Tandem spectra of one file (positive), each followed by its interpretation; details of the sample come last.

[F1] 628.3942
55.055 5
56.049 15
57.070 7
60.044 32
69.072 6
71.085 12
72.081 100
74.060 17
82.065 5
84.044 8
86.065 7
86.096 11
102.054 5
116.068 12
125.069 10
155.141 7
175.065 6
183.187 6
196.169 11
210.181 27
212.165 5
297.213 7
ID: By mass alone: 86.096 C5H12N+, 74.060 C3H8NO+, 72.081 C4H10N+, 71.085 C5H11+, 60.044 C2H6NO+, 57.070 C4H9+, 56.049 C3H6N+, 55.055 C4H7+. No confident formula. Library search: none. Eluted at 127 s.

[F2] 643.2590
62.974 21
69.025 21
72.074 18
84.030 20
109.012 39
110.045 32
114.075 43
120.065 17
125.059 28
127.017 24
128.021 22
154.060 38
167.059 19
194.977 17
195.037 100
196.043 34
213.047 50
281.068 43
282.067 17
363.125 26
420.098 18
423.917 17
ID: By mass alone: 120.065 C4H10NO3+. No confident formula. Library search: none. Eluted at 114 s.

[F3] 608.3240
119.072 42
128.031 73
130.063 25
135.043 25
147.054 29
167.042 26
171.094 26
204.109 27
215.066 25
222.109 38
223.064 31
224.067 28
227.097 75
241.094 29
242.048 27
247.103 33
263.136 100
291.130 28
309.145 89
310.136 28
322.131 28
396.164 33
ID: No confident formula. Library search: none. Eluted at 106 s.

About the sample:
Species: Antarctic bacteria
MS platform: Agilent QTOF
Preparation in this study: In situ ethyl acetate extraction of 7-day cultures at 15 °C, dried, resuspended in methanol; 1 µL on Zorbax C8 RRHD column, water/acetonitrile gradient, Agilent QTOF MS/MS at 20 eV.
Run details: medium: YES
Study: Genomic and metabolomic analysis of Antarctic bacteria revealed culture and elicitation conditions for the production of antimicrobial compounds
